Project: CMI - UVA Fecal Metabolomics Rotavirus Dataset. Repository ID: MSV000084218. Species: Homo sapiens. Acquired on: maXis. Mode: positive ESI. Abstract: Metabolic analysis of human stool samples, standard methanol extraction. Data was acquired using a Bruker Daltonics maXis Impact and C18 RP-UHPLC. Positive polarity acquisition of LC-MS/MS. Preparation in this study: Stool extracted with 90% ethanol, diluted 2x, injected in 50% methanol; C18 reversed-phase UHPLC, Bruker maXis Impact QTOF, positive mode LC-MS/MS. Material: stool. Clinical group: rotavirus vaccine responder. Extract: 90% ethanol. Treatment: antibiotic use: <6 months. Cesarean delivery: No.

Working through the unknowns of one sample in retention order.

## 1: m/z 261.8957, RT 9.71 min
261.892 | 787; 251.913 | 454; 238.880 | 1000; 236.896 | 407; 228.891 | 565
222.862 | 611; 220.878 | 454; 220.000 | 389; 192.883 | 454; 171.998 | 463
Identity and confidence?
Reads as inorganic or metal-containing ion.

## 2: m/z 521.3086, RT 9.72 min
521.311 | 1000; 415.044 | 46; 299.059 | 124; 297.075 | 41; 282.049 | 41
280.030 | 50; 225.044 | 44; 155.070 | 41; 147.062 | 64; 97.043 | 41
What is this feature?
Reads as siloxane background ion. This scan alone may not settle the call.

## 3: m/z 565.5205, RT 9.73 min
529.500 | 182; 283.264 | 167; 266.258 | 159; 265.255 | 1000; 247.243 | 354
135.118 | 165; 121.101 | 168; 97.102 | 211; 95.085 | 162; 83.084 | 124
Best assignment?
Ion formula C36H69O4+; adduct and structure open.

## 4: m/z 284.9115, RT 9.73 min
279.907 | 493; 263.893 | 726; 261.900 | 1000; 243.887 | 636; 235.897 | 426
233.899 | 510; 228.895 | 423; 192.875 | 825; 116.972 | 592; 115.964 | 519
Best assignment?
Reads as inorganic or metal-containing ion.

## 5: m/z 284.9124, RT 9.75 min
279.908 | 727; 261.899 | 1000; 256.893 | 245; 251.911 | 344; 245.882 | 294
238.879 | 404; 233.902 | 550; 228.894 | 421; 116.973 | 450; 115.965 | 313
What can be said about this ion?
Reads as inorganic or metal-containing ion.

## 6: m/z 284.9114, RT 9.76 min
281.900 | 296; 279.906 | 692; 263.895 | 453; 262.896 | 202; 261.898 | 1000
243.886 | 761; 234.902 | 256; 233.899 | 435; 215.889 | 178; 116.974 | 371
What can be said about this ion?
Reads as inorganic or metal-containing ion.

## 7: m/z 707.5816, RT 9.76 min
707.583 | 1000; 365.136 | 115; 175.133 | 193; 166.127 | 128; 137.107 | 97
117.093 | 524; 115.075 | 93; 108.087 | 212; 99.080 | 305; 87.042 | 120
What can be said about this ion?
Low-mass fragments fit 115.075 C6H11O2+, 99.080 C6H11O+.

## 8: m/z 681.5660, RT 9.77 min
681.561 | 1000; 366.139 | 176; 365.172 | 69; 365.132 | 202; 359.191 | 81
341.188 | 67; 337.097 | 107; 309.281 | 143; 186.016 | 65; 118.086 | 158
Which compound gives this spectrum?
Low-mass fragments fit 118.086 C5H12NO2+.

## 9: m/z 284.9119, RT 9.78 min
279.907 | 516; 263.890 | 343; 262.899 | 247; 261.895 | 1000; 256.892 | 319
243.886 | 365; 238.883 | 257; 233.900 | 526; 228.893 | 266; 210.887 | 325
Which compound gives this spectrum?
Reads as inorganic or metal-containing ion.

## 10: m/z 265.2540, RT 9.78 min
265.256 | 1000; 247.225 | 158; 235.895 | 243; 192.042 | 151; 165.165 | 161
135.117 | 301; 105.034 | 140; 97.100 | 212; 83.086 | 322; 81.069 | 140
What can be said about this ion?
Low-mass fragments fit 135.117 C10H15+, 83.086 C6H11+.

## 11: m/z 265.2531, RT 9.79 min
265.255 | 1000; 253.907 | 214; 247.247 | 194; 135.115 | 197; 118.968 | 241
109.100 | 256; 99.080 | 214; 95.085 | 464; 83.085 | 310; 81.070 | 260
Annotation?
Low-mass fragments fit 99.080 C6H11O+, 83.085 C6H11+, 81.070 C6H9+.

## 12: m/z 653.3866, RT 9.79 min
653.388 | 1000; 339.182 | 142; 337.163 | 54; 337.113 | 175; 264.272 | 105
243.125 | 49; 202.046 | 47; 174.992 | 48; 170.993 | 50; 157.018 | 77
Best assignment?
No confident match or formula.

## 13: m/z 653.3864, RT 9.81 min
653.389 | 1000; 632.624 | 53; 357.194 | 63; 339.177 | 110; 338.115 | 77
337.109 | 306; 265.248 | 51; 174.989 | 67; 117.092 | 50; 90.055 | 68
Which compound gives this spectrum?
Low-mass fragments fit 90.055 C3H8NO2+.

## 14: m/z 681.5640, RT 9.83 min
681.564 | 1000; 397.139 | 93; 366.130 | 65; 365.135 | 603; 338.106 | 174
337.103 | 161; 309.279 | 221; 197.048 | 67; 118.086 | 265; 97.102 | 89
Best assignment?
Low-mass fragments fit 118.086 C5H12NO2+.

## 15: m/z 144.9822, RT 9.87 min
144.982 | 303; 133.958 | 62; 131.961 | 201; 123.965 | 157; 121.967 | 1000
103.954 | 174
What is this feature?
Reads as inorganic or metal-containing ion.
